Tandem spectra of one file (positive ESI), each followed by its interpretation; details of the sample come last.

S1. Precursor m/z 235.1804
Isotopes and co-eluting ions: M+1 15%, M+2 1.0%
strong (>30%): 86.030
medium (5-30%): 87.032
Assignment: Tentative composition C14H23N2O+. Some main peaks are unassigned, so the spectrum may be mixed. It comes off at 43.6 min. Energy setting: 35.

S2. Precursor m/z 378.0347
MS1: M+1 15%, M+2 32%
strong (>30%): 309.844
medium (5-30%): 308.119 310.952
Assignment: Likely inorganic or metal-containing ion. A better scan would help confirm this. Confidence 0.78. It comes off at 43.7 min. Energy setting: 35.

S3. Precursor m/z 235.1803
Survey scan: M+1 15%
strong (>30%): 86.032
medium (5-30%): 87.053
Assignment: Tentative composition C14H23N2O+. Some main peaks are unassigned, so the spectrum may be mixed. It comes off at 43.7 min. Energy setting: 35.

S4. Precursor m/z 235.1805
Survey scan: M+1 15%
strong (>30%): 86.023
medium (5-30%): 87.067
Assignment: Tentative composition C14H23N2O+. Some main peaks are unassigned, so the spectrum may be mixed. It comes off at 43.8 min. Energy setting: 35.

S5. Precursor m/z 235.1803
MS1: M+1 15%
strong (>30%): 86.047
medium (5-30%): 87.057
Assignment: Tentative composition C14H23N2O+. Confidence 0.67. It comes off at 43.9 min. Energy setting: 35.

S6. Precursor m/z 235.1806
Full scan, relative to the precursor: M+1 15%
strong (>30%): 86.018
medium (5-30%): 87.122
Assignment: Tentative composition C14H23N2O+. Some main peaks are unassigned, so the spectrum may be mixed. It comes off at 43.9 min. Energy setting: 35.

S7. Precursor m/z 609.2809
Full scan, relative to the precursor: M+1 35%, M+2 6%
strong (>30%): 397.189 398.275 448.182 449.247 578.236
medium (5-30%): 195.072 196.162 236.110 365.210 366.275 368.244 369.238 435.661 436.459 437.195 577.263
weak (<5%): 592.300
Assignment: Tentative composition C33H41N2O9+. A better scan would help confirm this. Confidence 0.76. It comes off at 44.0 min. Energy setting: 35.
Assigned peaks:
- 368.244 = C20H34NO5+
- 369.238 = C19H33N2O5+
- 578.236 = C32H36NO9+ loss of CH5N

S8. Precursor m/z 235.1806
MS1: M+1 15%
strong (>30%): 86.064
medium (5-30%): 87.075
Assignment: Tentative composition C14H23N2O+. Some main peaks are unassigned, so the spectrum may be mixed. It comes off at 44.0 min. Energy setting: 35.

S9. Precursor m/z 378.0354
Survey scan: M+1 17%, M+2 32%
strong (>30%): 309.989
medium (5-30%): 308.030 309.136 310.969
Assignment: Likely inorganic or metal-containing ion. A better scan would help confirm this. Confidence 0.78. It comes off at 44.1 min. Energy setting: 35.

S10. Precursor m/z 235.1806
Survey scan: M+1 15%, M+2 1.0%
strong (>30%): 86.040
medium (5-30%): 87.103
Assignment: Tentative composition C14H23N2O+. Some main peaks are unassigned, so the spectrum may be mixed. It comes off at 44.1 min. Energy setting: 35.

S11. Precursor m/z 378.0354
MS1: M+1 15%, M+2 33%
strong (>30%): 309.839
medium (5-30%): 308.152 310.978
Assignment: Likely inorganic or metal-containing ion. A better scan would help confirm this. Confidence 0.78. It comes off at 44.2 min. Energy setting: 35.

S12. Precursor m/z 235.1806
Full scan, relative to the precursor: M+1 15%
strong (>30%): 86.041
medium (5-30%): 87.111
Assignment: Tentative composition C14H23N2O+. Some main peaks are unassigned, so the spectrum may be mixed. It comes off at 44.2 min. Energy setting: 35.

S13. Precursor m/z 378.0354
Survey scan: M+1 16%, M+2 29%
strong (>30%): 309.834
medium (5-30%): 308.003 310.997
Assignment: Likely inorganic or metal-containing ion. A better scan would help confirm this. Confidence 0.78. It comes off at 44.2 min. Energy setting: 35.

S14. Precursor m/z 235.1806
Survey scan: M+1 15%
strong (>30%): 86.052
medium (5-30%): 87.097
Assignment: Tentative composition C14H23N2O+. Some main peaks are unassigned, so the spectrum may be mixed. It comes off at 44.2 min. Energy setting: 35.

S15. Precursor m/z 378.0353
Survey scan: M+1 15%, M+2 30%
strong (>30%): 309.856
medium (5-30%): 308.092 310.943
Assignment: Likely inorganic or metal-containing ion. A better scan would help confirm this. Confidence 0.78. It comes off at 44.3 min. Energy setting: 35.

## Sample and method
Listed for the study as a whole: Jatropha curcas, blank sample
Instrument: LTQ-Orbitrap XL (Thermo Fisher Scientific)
Run details: isolate: KDRI2022_SE15_JC0003; dev stage: stage 3; tissue: fruit; organism: Jatropha curcas
Data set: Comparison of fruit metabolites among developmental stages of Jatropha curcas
